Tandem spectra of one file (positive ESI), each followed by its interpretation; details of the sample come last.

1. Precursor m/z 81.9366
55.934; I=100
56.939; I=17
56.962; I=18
Likely inorganic or metal-containing ion. Observed at 57 s.

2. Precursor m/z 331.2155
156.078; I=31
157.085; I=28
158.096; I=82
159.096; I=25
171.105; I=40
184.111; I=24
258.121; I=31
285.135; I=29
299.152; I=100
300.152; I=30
Best ion formula, uncertain: C23H27N2+. A better scan would help confirm this. Much of the strong signal is not assigned to this ion. Observed at 109 s.

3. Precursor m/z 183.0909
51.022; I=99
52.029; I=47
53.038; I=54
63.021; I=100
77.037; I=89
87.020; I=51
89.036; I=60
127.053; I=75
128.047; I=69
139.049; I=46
Ion C12H11N2+, likely [M+H]+ of C12H10N2; structure open. Observed at 107 s.
Annotated peaks: 127.053 C10H7+ loss of C2H4N2 | 77.037 C6H5+ loss of C6H6N2 | 53.038 C4H5+ loss of C8H6N2 | 51.022 C4H3+ loss of C8H8N2
Chance of each structure for C12H10N2 [M+H]+: 5,10-dihydrophenazine, c1ccc2c(c1)Nc1ccccc1N2 20% | 9H-carbazol-3-amine, Nc1ccc2[nH]c3ccccc3c2c1 5% | not listed 75%

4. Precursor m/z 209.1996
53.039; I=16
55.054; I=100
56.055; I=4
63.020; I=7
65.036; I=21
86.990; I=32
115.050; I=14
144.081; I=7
Ion formula C13H25N2+; adduct and structure open. A better scan would help confirm this. Observed at 94 s.
Annotated peaks: 55.054 C4H7+ loss of C9H18N2 | 53.039 C4H5+ loss of C9H20N2

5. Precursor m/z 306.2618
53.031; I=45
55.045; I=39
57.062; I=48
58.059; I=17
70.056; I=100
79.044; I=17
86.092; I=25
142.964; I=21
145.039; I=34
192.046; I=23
Best ion formula, uncertain: C16H36NO4+. A better scan would help confirm this. Much of the strong signal is not assigned to this ion. Observed at 88 s.

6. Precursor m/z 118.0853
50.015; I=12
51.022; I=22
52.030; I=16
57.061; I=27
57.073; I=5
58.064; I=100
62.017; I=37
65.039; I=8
Best ion formula, uncertain: C5H12NO2+. Class: Carboxylic acids and derivatives. Observed at 91 s.
Annotated peaks: 65.039 C5H5+ loss of 2 H2O + NH3 | 58.064 C3H8N+ loss of C2H4O2 | 51.022 C4H3+ loss of CH9NO2

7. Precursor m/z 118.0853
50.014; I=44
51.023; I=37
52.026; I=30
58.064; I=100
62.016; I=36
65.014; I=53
Best ion formula, uncertain: C5H12NO2+. Class: Carboxylic acids and derivatives. Observed at 77 s.
Annotated peaks: 58.064 C3H8N+ loss of C2H4O2 | 51.023 C4H3+ loss of CH9NO2

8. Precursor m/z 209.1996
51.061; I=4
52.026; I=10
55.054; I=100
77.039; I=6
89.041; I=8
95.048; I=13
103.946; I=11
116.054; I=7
Ion formula C13H25N2+; adduct and structure open. A better scan would help confirm this. Observed at 97 s.
Annotated peaks: 77.039 C6H5+ loss of C7H20N2 | 55.054 C4H7+ loss of C9H18N2
Chance of each structure for C13H24N2 [M+H]+: N,N'-dicyclohexylmethanimidamide, C(=NC1CCCCC1)NC1CCCCC1 13% | not listed 87%

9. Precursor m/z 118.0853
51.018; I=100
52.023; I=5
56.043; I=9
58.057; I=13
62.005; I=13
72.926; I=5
Best ion formula, uncertain: C5H12NO2+. Much of the strong signal is not assigned to this ion. Observed at 70 s.

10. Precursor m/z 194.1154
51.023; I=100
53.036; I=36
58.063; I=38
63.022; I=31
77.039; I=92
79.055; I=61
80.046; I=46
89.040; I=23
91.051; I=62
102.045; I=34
Best ion formula, uncertain: C11H16NO2+. Observed at 41 s.
Annotated peaks: 79.055 C6H7+ loss of C5H9NO2 | 77.039 C6H5+ loss of C5H11NO2 | 63.022 C5H3+ loss of C6H13NO2 | 58.063 C3H8N+ loss of C8H8O2 | 51.023 C4H3+ loss of C7H13NO2

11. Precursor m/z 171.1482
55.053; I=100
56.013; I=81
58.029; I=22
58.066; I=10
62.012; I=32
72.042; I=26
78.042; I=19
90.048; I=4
Best ion formula, uncertain: C9H19N2O+. Observed at 96 s.
Annotated peaks: 58.066 C3H8N+ loss of C6H11NO | 58.029 C2H4NO+ loss of C7H15N | 56.013 C2H2NO+ loss of C7H17N | 55.053 C4H7+ loss of C5H12N2O
Chance of each structure for C9H18N2O [M+H]+: 1,3-diethyl-1,3-diazepan-2-one, CCN1CCCCN(CC)C1=O 13% | 3-Cyclohexyl-1,1-dimethylurea, CN(C)C(=O)NC1CCCCC1 3% | not listed 84%

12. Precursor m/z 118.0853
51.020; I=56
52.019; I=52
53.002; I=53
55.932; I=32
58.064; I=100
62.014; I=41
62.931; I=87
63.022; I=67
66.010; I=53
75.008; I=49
Best ion formula, uncertain: C5H12NO2+. Observed at 63 s.

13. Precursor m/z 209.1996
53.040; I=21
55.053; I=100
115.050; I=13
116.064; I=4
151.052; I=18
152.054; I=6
Ion formula C13H25N2+; adduct and structure open. A better scan would help confirm this. Observed at 96 s.
Annotated peaks: 55.053 C4H7+ loss of C9H18N2
Chance of each structure for C13H24N2 [M+H]+: N,N'-dicyclohexylmethanimidamide, C(=NC1CCCCC1)NC1CCCCC1 11% | not listed 89%

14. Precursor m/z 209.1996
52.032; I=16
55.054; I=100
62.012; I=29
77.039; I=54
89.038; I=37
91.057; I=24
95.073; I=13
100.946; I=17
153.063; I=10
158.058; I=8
Ion formula C13H25N2+; adduct and structure open. A better scan would help confirm this. Observed at 98 s.
Annotated peaks: 89.038 C7H5+ loss of C6H20N2 | 77.039 C6H5+ loss of C7H20N2 | 55.054 C4H7+ loss of C9H18N2

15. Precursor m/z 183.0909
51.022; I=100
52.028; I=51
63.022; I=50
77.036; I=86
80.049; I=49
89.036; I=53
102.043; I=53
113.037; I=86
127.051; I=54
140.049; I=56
Ion formula C12H11N2+; adduct and structure open. A better scan would help confirm this. Much of the strong signal is not assigned to this ion. Observed at 109 s.

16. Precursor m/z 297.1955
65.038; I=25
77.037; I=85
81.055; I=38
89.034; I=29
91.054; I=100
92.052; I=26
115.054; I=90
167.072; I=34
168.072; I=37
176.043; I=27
Best ion formula, uncertain: C19H25N2O+. Observed at 106 s.
Annotated peaks: 115.054 C9H7+ loss of C10H18N2O | 91.054 C7H7+ | 77.037 C6H5+ | 65.038 C5H5+

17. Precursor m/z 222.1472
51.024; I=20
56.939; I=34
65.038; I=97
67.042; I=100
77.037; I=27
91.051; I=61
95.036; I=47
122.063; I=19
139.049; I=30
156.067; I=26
Ion formula C13H20NO2+; adduct and structure open. A better scan would help confirm this. Observed at 81 s.
Annotated peaks: 77.037 C6H5+ loss of C7H15NO2 | 65.038 C5H5+ loss of C8H15NO2 | 51.024 C4H3+ loss of C9H17NO2

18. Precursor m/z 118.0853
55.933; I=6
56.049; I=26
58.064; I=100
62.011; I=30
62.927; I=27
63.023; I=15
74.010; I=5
Best ion formula, uncertain: C5H12NO2+. Observed at 100 s.
Annotated peaks: 58.064 C3H8N+ loss of C2H4O2 | 56.049 C3H6N+ loss of C2H6O2

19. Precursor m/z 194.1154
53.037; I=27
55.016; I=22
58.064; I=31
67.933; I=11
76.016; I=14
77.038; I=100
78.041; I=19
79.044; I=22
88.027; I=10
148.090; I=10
Best ion formula, uncertain: C11H16NO2+. Observed at 41 s.
Annotated peaks: 77.038 C6H5+ loss of C5H11NO2 | 58.064 C3H8N+ loss of C8H8O2 | 55.016 C3H3O+ loss of C8H13NO | 53.037 C4H5+ loss of C7H11NO2

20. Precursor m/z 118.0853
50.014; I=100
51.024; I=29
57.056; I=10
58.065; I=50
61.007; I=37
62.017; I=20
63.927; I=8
Best ion formula, uncertain: C5H12NO2+. Observed at 87 s.
Annotated peaks: 58.065 C3H8N+ loss of C2H4O2 | 51.024 C4H3+ loss of CH9NO2

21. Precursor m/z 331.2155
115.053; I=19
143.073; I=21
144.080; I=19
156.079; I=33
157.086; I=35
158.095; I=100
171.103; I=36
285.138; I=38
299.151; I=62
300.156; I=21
Tentatively CN1C(=CC2=[N+](C)c3ccccc3C2(C)C)C(C)(C)c2ccccc21 (C23H27N2, [M]+). Much of the strong signal is not assigned to this ion. Observed at 107 s.

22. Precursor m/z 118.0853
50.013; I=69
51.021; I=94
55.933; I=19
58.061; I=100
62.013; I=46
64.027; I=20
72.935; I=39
Ion formula C5H12NO2+; adduct and structure open. A better scan would help confirm this. Much of the strong signal is not assigned to this ion. Observed at 98 s.

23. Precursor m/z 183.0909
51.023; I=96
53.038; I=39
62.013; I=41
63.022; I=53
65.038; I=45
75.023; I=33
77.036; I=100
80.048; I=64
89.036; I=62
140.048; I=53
Ion C12H11N2+, likely [M+H]+ of C12H10N2; structure open. Observed at 109 s.
Annotated peaks: 140.048 C10H6N+ loss of C2H5N | 80.048 C5H6N+ loss of C7H5N | 65.038 C5H5+ loss of C7H6N2 | 63.022 C5H3+ loss of C7H8N2 | 53.038 C4H5+ loss of C8H6N2 | 51.023 C4H3+ loss of C8H8N2

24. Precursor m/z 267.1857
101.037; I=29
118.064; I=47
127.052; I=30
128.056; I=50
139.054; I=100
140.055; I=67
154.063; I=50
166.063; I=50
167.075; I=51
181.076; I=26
Probably not a sample metabolite as such: calcium adduct ion, CaC14H29NO+. Observed at 109 s.

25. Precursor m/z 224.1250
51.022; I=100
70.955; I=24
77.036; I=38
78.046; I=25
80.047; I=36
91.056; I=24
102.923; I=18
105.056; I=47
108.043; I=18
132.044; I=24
Ion formula C12H18NO3+; adduct and structure open. A better scan would help confirm this. Observed at 35 s.
Annotated peaks: 108.043 C6H6NO+ loss of C6H12O2 | 105.056 C4H9O3+ loss of C8H9N | 51.022 C4H3+ loss of C8H15NO3

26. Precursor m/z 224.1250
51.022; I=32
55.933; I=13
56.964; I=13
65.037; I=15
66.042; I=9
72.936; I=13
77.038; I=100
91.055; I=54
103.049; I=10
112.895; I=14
Ion formula C12H18NO3+; adduct and structure open. A better scan would help confirm this. Observed at 47 s.
Annotated peaks: 91.055 C7H7+ loss of C5H11NO3 | 77.038 C6H5+ loss of C6H13NO3 | 65.037 C5H5+ loss of C7H13NO3 | 51.022 C4H3+ loss of C8H15NO3

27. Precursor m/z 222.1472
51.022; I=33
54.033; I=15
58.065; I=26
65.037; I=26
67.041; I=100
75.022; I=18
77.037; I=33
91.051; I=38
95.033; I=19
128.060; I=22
Ion formula C13H20NO2+; adduct and structure open. A better scan would help confirm this. Observed at 80 s.
Annotated peaks: 77.037 C6H5+ loss of C7H15NO2 | 65.037 C5H5+ loss of C8H15NO2 | 58.065 C3H8N+ loss of C10H12O2 | 54.033 C3H4N+ loss of C10H16O2 | 51.022 C4H3+ loss of C9H17NO2

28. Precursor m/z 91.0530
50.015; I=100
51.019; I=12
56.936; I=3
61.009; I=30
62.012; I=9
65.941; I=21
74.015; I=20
Best ion formula, uncertain: C7H7+. Observed at 78 s.

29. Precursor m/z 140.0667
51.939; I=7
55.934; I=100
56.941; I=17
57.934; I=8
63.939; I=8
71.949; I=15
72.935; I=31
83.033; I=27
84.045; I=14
Best ion formula, uncertain: C5H11NNaO2+. Another ion of the same compound would help confirm this. Much of the strong signal is not assigned to this ion. Observed at 43 s.

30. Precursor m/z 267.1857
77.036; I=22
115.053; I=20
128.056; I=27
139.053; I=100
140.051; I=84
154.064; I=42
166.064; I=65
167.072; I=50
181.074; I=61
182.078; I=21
Probably not a sample metabolite as such: calcium adduct ion, CaC14H29NO+. Observed at 105 s.

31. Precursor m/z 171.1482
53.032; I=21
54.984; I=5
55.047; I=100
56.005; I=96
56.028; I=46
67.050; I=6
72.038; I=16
Best ion formula, uncertain: C9H19N2O+. A better scan would help confirm this. Much of the strong signal is not assigned to this ion. Observed at 95 s.

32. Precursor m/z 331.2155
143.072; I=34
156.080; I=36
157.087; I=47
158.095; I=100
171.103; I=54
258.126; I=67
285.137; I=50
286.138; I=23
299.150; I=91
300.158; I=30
Tentatively CN1C(=CC2=[N+](C)c3ccccc3C2(C)C)C(C)(C)c2ccccc21 (C23H27N2, [M]+). Observed at 107 s.
Annotated peaks: 258.126 C19H16N+ loss of C4H11N | 158.095 C11H12N+ loss of C12H15N | 156.080 C11H10N+ loss of C12H17N
Chance of each structure for C23H27N2 [M]+: CN1C(=CC2=[N+](C)c3ccccc3C2(C)C)C(C)(C)c2ccccc21 60% | not listed 40%

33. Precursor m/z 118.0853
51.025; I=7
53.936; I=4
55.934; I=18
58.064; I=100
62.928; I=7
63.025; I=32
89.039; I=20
Ion formula C5H12NO2+; adduct and structure open. A better scan would help confirm this. Observed at 92 s.
Annotated peaks: 58.064 C3H8N+ loss of C2H4O2

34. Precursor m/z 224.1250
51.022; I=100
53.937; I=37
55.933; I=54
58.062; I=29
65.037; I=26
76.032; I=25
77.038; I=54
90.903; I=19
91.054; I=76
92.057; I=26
Ion formula C12H18NO3+; adduct and structure open. A better scan would help confirm this. Observed at 44 s.
Annotated peaks: 91.054 C7H7+ loss of C5H11NO3 | 77.038 C6H5+ loss of C6H13NO3 | 65.037 C5H5+ loss of C7H13NO3 | 51.022 C4H3+ loss of C8H15NO3

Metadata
Sample origin: Antarctic bacteria
Instrument: Agilent QTOF
Treatment: lipopolysaccharide (LPS)
Medium: ISP4
Data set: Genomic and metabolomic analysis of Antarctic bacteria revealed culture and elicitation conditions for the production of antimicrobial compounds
